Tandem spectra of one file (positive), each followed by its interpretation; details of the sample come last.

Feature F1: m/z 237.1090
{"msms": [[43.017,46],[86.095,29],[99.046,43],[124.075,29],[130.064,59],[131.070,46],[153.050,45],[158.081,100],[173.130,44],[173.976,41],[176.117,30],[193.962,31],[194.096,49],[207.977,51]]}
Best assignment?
Fragments with one fitting formula: 86.095 C5H12N+, 43.017 C2H3O+. Formula: undetermined. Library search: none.

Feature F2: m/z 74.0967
{"msms": [[43.030,8],[44.050,80,"C2H6N+"],[46.064,100,"C2H8N+"],[56.936,76],[74.094,37]]}
Which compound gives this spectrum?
Tentative composition C4H12N+. May be an in-source fragment.

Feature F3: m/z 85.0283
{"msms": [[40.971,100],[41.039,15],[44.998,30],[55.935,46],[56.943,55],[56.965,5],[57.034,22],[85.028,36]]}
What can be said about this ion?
Precursor loses CO to 57.034, CO2 to 41.039. Fragments with one fitting formula: 57.034 C3H5O+, 41.039 C3H5+. Formula: undetermined. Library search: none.

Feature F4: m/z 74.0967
{"msms": [[42.034,8],[44.050,7,"C2H6N+"],[46.065,100,"C2H8N+"],[46.509,11],[56.933,11],[57.936,7],[58.027,3],[58.066,6,"C3H8N+"],[74.096,22,"C4H12N+ precursor"]]}
Identity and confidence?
Ion formula C4H12N+; adduct and structure open. May be an in-source fragment.

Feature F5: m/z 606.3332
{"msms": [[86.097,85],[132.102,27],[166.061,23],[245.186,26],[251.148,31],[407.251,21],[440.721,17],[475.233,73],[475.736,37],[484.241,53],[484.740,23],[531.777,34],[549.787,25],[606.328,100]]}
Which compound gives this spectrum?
Fragments with one fitting formula: 86.097 C5H12N+. Formula: undetermined. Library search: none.

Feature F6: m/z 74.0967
{"msms": [[44.050,41,"C2H6N+"],[46.028,10],[46.066,100,"C2H8N+"],[49.989,13],[55.020,6],[55.934,9],[56.049,7],[56.935,65],[57.018,4],[74.096,9,"C4H12N+ precursor"]]}
Identity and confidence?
Ion formula C4H12N+; adduct and structure open. A better scan would help confirm this.

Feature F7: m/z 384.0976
{"msms": [[86.097,5,"C5H12N+"],[100.111,6,"C6H14N+"],[130.064,4,"C9H8N+"],[137.058,3],[149.006,3,"C8H5OS+"],[150.091,20,"C9H12NO+ (*Cc1ncc(C)c(OC)c1C)"],[171.053,4,"C8H8N2NaO+"],[188.065,5],[190.083,21],[217.002,37],[218.008,4],[237.120,4],[320.135,33,"C17H19N3NaO2+"],[384.098,100,"C17H19N3NaO4S+ precursor"]]}
Annotation?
Likely Omeprazole sulfone, COc1ccc2nc(S(=O)(=O)Cc3ncc(C)c(OC)c3C)[nH]c2c1 (C17H19N3O4S, [M+Na]+).
Possible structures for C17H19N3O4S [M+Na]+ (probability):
- Omeprazole sulfone, COc1ccc2nc(S(=O)(=O)Cc3ncc(C)c(OC)c3C)[nH]c2c1 0.82
- 5-hydroxyomeprazole, COc1ccc2nc([S+]([O-])Cc3ncc(CO)c(OC)c3C)[nH]c2c1 0.05
- other 0.13

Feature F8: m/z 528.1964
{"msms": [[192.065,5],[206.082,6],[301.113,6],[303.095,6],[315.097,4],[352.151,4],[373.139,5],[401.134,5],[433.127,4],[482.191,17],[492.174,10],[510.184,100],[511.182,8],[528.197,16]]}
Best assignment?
Precursor loses H2O to 510.184, CH2O2 to 482.191. Ranked ion formulas (unconfirmed): C26H30N3O9+ (score 0.36, explains 95%). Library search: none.

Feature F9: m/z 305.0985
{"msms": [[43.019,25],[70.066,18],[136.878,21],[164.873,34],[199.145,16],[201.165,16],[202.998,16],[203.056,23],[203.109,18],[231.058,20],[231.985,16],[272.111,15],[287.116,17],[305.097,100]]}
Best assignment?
Fragments with one fitting formula: 70.066 C4H8N+. Formula: undetermined. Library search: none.

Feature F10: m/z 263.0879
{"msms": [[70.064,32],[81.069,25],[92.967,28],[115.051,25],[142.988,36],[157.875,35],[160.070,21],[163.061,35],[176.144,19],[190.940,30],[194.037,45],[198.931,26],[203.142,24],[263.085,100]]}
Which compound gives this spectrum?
Fragments with one fitting formula: 70.064 C4H8N+. Formula: undetermined. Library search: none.

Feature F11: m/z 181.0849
{"msms": [[43.017,17,"C2H3O+"],[45.033,17,"C2H5O+"],[55.018,23,"C3H3O+"],[77.038,20,"C6H5+"],[79.054,10,"C6H7+"],[91.053,28,"C7H7+"],[93.069,25,"C7H9+"],[94.041,10],[95.047,8],[107.049,25,"C7H7O+"],[117.070,9,"C9H9+"],[121.064,100,"C8H9O+"],[124.051,9],[135.081,17,"C9H11O+"]]}
What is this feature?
C10H13O3+; most likely C10H12O3 as [M+H]+. No structure assigned.

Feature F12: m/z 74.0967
{"msms": [[44.050,37,"C2H6N+"],[45.059,19],[46.065,100,"C2H8N+"],[56.932,14],[74.097,22,"C4H12N+ precursor"]]}
Best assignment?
Ion formula C4H12N+; adduct and structure open. Class: Organonitrogen compounds. A better scan would help confirm this.

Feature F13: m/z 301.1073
{"msms": [[55.018,4,"C3H3O+"],[123.080,6,"C8H11O+"],[164.872,4],[187.036,100,"C9H8NaO3+"],[210.089,4],[226.071,8],[227.116,4],[229.094,7],[240.089,9],[241.097,32],[242.099,4],[255.111,26],[283.107,7],[301.105,11,"C15H18NaO5+ precursor"]]}
Which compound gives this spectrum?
Tentative composition C15H18NaO5+.

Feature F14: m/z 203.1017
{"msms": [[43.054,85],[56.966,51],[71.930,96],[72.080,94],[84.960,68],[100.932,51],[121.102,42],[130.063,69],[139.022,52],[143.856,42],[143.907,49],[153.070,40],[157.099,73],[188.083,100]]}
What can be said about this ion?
Fragments with one fitting formula: 72.080 C4H10N+, 43.054 C3H7+. Formula: undetermined. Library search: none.

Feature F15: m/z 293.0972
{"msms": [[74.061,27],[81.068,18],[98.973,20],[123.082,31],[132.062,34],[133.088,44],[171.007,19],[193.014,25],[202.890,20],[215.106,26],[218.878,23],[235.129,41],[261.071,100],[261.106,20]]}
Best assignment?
Precursor loses CH4O to 261.071. Fragments with one fitting formula: 123.082 C8H11O+, 74.061 C3H8NO+. Formula: undetermined. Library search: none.

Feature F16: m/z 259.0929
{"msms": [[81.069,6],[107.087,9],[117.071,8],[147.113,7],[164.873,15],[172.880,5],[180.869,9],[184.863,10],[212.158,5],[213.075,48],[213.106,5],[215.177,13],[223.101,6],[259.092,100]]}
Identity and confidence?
Tentative composition C13H16NaO4+. This ion alone may not settle the call.

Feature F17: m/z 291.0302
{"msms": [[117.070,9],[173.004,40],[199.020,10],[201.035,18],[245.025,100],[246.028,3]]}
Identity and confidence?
Precursor loses CH2O2 to 245.025. Fragments with one fitting formula: 117.070 C9H9+. Ranked ion formulas (unconfirmed): C14H11O5S+ (score 0.20, explains 86%). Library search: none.

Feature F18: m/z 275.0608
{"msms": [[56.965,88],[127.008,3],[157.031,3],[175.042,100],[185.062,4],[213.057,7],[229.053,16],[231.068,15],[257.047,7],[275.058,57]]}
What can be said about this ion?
Probably not a sample metabolite as such: calcium adduct ion, CaC13H16N2Cl+.

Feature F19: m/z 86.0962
{"msms": [[40.970,13],[41.040,100,"C3H5+"],[42.034,18,"C2H4N+"],[43.055,93,"C3H7+"],[44.014,27],[44.050,70,"C2H6N+"],[56.050,42,"C3H6N+"],[56.935,13],[57.057,18],[57.941,14],[67.054,7],[70.066,6,"C4H8N+"],[71.072,14],[86.097,8,"C5H12N+ precursor"]]}
Which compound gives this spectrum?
C5H12N+; most likely C5H11N as [M+H]+. No structure assigned.
Possible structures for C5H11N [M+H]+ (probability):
- 1-propylaziridine, CCCN1CC1 0.05
- 3-methylbutan-1-imine, CC(C)CC=N 0.05
- pentan-2-imine, CCCC(C)=N 0.04
- other 0.86

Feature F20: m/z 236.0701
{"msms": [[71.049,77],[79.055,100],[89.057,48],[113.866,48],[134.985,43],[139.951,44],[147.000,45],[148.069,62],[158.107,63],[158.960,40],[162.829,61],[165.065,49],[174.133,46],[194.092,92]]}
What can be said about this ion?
Fragments with one fitting formula: 79.055 C6H7+. Formula: undetermined. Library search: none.

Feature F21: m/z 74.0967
{"msms": [[42.034,12],[43.017,12],[44.050,36,"C2H6N+"],[44.149,4],[46.065,100,"C2H8N+"],[47.001,4],[56.934,9],[74.096,37,"C4H12N+ precursor"]]}
Which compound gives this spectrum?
Ion formula C4H12N+; adduct and structure open. Class: Organonitrogen compounds. May be an in-source fragment.

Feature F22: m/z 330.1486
{"msms": [[44.050,22,"C2H6N+"],[70.066,32,"C4H8N+"],[72.045,8,"C3H6NO+"],[98.986,8,"C4FO2+"],[100.111,11,"C6H14N+"],[109.046,9],[123.046,17,"C4H8FO3+"],[138.092,9],[144.042,10],[151.038,29,"C8H7O3+"],[163.091,11,"C11H12F+"],[192.118,28,"C12H15FN+"],[313.117,7],[330.150,100,"C19H21FNO3+ precursor"]]}
What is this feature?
[M+H]+ of C19H20FNO3; best candidate, uncertain: Paroxetine, Fc1ccc(C2CCNCC2COc2ccc3c(c2)OCO3)cc1. Class: Piperidines.
Possible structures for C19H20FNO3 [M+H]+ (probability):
- Paroxetine, Fc1ccc(C2CCNCC2COc2ccc3c(c2)OCO3)cc1 0.58
- other 0.42

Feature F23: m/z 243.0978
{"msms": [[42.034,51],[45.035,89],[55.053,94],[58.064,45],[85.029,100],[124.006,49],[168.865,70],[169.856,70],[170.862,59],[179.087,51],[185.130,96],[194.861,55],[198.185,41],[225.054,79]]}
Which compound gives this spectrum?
Ion formula C13H16NaO3+; adduct and structure open. This ion alone may not settle the call. Much of the strong signal is not assigned to this ion.

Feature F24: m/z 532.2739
{"msms": [[44.050,10,"C2H6N+"],[70.066,11,"C4H8N+"],[74.061,6,"C3H8NO+"],[84.045,4,"C4H6NO+"],[86.096,10,"C5H12N+"],[90.056,6,"C3H8NO2+"],[101.071,9,"C4H9N2O+"],[120.081,14,"C8H10N+"],[161.091,5,"C6H13N2O3+"],[207.112,45],[235.106,8],[284.120,4],[435.219,5],[532.272,100,"C24H39N5NaO7+ precursor"]]}
Best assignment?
C24H39N5NaO7+; most likely C24H39N5O7 as [M+Na]+. No structure assigned. This ion alone may not settle the call.

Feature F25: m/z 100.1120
{"msms": [[41.039,27,"C3H5+"],[42.043,5],[43.055,9,"C3H7+"],[44.050,72,"C2H6N+"],[54.938,7],[55.055,96,"C4H7+"],[55.935,30],[58.030,6],[58.995,6],[71.929,90],[72.081,25,"C4H10N+"],[72.937,100],[83.086,11,"C6H11+"],[100.114,11]]}
Annotation?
C6H14N+; most likely C6H13N as [M+H]+. No structure assigned.
Possible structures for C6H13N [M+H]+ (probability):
- CC1CCCCN1 0.23
- 4-Methylpiperidine, CC1CCNCC1 0.06
- Hexamethyleneimine, C1CCCNCC1 0.05
- Cyclohexylamine, NC1CCCCC1 0.05
- other 0.61

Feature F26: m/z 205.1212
{"msms": [[55.054,7,"C4H7+"],[91.053,8,"C7H7+"],[107.048,57,"C7H7O+"],[117.069,29,"C9H9+"],[119.085,10,"C9H11+"],[121.027,95,"C7H5O2+"],[121.063,7],[131.084,12],[135.079,17,"C9H11O+"],[149.058,100],[159.078,8],[159.116,19,"C12H15+"],[163.074,22,"C10H11O2+"],[205.120,10,"C13H17O2+ precursor"]]}
What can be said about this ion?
C13H17O2+; most likely C13H16O2 as [M+H]+. No structure assigned.

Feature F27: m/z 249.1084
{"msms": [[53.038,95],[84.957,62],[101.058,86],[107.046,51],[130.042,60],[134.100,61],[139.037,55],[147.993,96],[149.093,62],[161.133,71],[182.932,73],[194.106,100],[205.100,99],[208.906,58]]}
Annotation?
Formula: undetermined. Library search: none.

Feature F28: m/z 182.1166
{"msms": [[41.039,7,"C3H5+"],[43.055,10,"C3H7+"],[68.050,14,"C4H6N+"],[69.071,7,"C5H9+"],[80.050,100,"C5H6N+"],[94.065,35,"C6H8N+"],[126.055,6,"C6H8NO2+"],[136.111,15,"C9H14N+"]]}
Identity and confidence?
[M+H]+ of C10H15NO2; best candidate, uncertain: 4-methyl-2-(1h-pyrrol-1-yl)pentanoic acid, CC(C)CC(C(=O)O)n1cccc1. Class: Carboxylic acids and derivatives.
Possible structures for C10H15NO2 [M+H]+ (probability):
- 4-methyl-2-(1h-pyrrol-1-yl)pentanoic acid, CC(C)CC(C(=O)O)n1cccc1 0.70
- 3-methyl-2-(pyrrol-1-ylmethyl)butanoic acid, CC(C)C(Cn1cccc1)C(=O)O 0.03
- other 0.27

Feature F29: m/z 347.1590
{"msms": [[85.028,44,"C4H5O2+"],[96.045,38,"C5H6NO+"],[115.039,100,"C5H7O3+"],[136.075,45,"C8H10NO+"],[138.054,44,"C7H8NO2+"],[162.091,39,"C10H12NO+"],[174.090,93,"C11H12NO+"],[190.085,52,"C11H12NO2+"],[215.117,44,"C13H15N2O+"],[216.100,57,"C13H14NO2+"],[231.111,91,"C13H15N2O2+"],[269.129,46,"C16H17N2O2+"],[305.149,39,"C16H21N2O4+"],[329.148,48,"C18H21N2O4+"]]}
Which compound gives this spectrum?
C18H23N2O5+; most likely C18H22N2O5 as [M+H]+. No structure assigned.

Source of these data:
Source: Homo sapiens
MS platform: 6545 Q-TOF LC/MS
Study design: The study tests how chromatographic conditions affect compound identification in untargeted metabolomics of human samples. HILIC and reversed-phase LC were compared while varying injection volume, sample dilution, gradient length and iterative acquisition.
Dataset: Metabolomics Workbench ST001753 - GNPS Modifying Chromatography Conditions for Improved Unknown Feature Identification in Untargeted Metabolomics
